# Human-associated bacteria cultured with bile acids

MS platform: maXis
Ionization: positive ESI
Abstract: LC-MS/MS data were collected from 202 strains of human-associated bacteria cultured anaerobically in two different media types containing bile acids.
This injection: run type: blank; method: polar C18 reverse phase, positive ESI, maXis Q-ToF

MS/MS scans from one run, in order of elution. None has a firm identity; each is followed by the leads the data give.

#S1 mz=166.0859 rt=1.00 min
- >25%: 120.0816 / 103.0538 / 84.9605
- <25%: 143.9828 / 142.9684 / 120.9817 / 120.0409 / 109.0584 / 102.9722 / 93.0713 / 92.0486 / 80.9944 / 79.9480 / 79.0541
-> Ion formula C9H12NO2+; adduct and structure open. Much of the strong signal is not assigned to this ion.

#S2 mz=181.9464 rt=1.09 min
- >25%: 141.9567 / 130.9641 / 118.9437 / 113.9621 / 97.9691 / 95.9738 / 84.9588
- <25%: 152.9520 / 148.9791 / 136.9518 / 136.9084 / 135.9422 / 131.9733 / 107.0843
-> Reads as inorganic or metal-containing ion. Confidence 0.65.

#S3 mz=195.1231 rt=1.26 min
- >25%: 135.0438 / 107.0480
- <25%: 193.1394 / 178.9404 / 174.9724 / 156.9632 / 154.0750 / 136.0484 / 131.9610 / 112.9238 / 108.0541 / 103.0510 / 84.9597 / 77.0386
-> No annotation.

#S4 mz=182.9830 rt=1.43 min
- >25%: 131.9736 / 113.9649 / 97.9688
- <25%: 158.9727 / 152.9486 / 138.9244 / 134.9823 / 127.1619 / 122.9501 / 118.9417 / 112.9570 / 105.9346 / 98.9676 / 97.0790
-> Reads as inorganic or metal-containing ion. Confidence 0.65.

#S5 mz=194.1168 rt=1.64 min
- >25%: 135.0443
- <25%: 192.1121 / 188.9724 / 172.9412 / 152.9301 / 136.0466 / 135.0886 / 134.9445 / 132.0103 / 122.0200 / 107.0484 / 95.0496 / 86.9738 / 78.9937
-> Ion formula C11H16NO2+; adduct and structure open. A better scan would help confirm this. Confidence 0.97.
Fragment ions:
m/z 95.0496 C6H7O+ (C5H9NO lost)
m/z 107.0484 C7H7O+ (C4H9NO lost)
m/z 135.0443 C8H7O2+ (C3H9N lost)
Structure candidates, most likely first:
0.13 (4-carboxyphenyl)methyl-trimethylazanium, C[N+](C)(C)Cc1ccc(C(=O)O)cc1 as [M]+
0.03 2-phenyl-2-(trimethylazaniumyl)acetate, C[N+](C)(C)C(C(=O)[O-])c1ccccc1 as [M+H]+
0.03 C[N+](C)(C)CC(=O)c1ccc(O)cc1 as [M]+ (in silico)
0.81 other

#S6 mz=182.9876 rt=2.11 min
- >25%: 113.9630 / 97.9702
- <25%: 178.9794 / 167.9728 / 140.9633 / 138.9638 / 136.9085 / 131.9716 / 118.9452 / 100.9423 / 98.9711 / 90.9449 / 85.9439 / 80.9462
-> Best ion formula, uncertain: C9H4NaOS+. Much of the strong signal is not assigned to this ion.

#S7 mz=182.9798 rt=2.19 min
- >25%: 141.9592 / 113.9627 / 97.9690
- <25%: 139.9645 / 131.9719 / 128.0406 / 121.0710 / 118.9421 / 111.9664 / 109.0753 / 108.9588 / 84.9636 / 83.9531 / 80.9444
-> Reads as inorganic or metal-containing ion. A better scan would help confirm this. Confidence 0.75.

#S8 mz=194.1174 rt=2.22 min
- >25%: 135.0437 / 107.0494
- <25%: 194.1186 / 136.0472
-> Ion formula C11H16NO2+; adduct and structure open. A better scan would help confirm this. Confidence 0.97.
Fragment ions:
m/z 107.0494 C7H7O+ (C4H9NO lost)
m/z 135.0437 C8H7O2+ (C3H9N lost)
m/z 194.1186 C11H16NO2+ (precursor)

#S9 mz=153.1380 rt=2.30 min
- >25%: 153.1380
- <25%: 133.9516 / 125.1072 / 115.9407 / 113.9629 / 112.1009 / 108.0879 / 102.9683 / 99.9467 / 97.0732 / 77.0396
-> Ion formula C9H17N2+; adduct and structure open. A better scan would help confirm this.

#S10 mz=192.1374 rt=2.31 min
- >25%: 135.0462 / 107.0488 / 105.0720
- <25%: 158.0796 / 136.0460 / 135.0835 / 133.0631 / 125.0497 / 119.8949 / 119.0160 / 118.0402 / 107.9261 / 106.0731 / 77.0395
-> Ion formula C12H18NO+; adduct and structure open. A better scan would help confirm this. Much of the strong signal is not assigned to this ion.

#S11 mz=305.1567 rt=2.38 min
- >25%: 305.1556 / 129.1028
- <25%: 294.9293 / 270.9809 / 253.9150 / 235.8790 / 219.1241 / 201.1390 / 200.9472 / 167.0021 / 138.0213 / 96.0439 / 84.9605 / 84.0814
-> Fragments with one fitting formula: 84.0814 C5H10N+.

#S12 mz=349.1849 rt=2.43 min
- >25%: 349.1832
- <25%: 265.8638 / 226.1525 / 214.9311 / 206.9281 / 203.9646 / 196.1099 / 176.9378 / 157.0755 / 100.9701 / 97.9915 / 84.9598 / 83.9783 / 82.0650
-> Best ion formula, uncertain: C18H23F2N4O+. A better scan would help confirm this.

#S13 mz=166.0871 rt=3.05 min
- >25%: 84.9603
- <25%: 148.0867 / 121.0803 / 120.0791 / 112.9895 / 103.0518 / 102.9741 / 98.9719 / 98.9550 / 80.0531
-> Ion formula C9H12NO2+; adduct and structure open. Much of the strong signal is not assigned to this ion.

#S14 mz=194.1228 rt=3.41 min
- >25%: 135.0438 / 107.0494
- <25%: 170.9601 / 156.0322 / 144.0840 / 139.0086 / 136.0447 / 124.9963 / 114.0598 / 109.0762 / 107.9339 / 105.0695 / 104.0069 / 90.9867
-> No confident match or formula.

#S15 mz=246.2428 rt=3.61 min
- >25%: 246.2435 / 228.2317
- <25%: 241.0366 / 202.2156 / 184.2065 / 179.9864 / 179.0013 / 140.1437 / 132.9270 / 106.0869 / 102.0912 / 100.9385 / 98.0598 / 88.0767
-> Ion formula C14H32NO2+; adduct and structure open. A better scan would help confirm this. Confidence 0.98.
Fragment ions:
m/z 102.0912 C5H12NO+
m/z 106.0869 C4H12NO2+
m/z 184.2065 C12H26N+ (C2H6O2 lost)
m/z 202.2156 C12H28NO+ (C2H4O lost)
m/z 228.2317 C14H30NO+ (H2O lost)
m/z 246.2435 C14H32NO2+ (precursor)
Structure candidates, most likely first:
0.30 Myristic acid, CCCCCCCCCCCCCC(=O)O as [M+NH4]+
0.30 2-[decyl(2-hydroxyethyl)amino]ethanol, CCCCCCCCCCN(CCO)CCO as [M+H]+
0.40 other

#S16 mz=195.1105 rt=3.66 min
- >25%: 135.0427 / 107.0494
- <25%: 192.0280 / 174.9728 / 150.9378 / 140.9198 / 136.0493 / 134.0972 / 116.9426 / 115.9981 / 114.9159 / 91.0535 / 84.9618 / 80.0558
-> Fragments with one fitting formula: 91.0535 C7H7+.

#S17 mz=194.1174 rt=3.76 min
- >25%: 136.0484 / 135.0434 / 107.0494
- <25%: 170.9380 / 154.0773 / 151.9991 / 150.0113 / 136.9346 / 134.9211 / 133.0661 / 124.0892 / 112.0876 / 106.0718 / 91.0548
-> Ion formula C11H16NO2+; adduct and structure open. A better scan would help confirm this. Confidence 0.96.
Fragment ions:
m/z 91.0548 C7H7+
m/z 107.0494 C7H7O+ (C4H9NO lost)
m/z 135.0434 C8H7O2+ (C3H9N lost)

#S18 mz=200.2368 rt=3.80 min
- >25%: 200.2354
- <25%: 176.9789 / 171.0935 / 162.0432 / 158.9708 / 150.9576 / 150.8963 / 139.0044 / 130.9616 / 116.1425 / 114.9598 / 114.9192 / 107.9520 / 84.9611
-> Fragments with one fitting formula: 116.1425 C7H18N+.

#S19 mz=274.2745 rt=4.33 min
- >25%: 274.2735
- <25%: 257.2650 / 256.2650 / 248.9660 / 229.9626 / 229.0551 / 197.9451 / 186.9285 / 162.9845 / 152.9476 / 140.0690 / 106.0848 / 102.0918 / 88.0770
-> Ion formula C16H36NO2+; adduct and structure open.

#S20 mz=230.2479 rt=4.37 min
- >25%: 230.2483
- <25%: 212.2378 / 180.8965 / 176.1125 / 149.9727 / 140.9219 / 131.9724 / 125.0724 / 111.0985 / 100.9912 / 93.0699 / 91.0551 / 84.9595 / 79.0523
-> Best ion formula, uncertain: C14H32NO+.

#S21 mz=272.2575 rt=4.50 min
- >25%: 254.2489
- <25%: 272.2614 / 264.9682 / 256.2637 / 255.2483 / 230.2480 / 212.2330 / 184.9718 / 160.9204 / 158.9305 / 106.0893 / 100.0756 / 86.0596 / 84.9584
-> Likely formula C16H33NO2 ([M+H]+, ion C16H34NO2+). Confidence 0.76.
Fragment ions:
m/z 86.0596 C4H8NO+
m/z 100.0756 C5H10NO+
m/z 230.2480 C14H32NO+ (C2H2O lost)
m/z 254.2489 C16H32NO+ (H2O lost)
m/z 272.2614 C16H34NO2+ (precursor)

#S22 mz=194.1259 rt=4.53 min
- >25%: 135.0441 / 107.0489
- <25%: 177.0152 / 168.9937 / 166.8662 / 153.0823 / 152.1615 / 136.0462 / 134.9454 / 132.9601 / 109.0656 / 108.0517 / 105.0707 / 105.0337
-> Best ion formula, uncertain: C12H17O2+. What was isolated is the M+1 isotope of that ion. Confidence 0.80.

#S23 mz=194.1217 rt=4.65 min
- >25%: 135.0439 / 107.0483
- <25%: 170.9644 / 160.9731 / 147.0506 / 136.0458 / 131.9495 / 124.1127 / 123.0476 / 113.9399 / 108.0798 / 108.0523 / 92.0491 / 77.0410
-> No confident match or formula.

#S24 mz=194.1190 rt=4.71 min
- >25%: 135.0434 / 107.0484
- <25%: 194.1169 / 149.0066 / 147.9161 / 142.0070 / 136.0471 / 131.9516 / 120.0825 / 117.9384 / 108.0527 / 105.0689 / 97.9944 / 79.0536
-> Ion formula C11H16NO2+; adduct and structure open. A better scan would help confirm this. Confidence 0.92.
Fragment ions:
m/z 79.0536 C6H7+
m/z 105.0689 C8H9+ (C3H7NO2 lost)
m/z 107.0484 C7H7O+ (C4H9NO lost)
m/z 135.0434 C8H7O2+ (C3H9N lost)
m/z 194.1169 C11H16NO2+ (precursor)
Structure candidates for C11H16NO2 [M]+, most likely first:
0.22 (4-carboxyphenyl)methyl-trimethylazanium, C[N+](C)(C)Cc1ccc(C(=O)O)cc1
0.78 other

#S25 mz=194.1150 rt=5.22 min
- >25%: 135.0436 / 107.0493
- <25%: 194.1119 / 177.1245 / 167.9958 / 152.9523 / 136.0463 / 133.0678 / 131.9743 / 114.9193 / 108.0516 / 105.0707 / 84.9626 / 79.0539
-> Unknown.

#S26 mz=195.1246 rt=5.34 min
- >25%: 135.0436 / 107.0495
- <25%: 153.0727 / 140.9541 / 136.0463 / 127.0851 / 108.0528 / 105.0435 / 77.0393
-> Ranked ion formulas (unconfirmed): C9H15N4O+ (score 0.11, explains 45%).

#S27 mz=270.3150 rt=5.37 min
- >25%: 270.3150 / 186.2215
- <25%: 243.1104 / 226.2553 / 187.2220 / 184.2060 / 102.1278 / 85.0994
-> Ion formula C18H40N+; adduct and structure open. A better scan would help confirm this. Confidence 0.97.
Fragment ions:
m/z 102.1278 C6H16N+
m/z 184.2060 C12H26N+ (C6H14 lost)
m/z 186.2215 C12H28N+ (C6H12 lost)
m/z 270.3150 C18H40N+ (precursor)

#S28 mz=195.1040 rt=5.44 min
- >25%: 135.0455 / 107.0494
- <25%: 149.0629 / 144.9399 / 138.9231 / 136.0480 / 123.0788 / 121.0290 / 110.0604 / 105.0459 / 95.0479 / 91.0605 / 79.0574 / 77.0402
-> Unknown.

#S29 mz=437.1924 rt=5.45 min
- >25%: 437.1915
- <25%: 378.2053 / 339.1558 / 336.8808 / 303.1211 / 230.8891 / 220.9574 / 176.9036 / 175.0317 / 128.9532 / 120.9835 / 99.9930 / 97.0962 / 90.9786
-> Best ion formula, uncertain: C24H30NaO6+. A better scan would help confirm this.
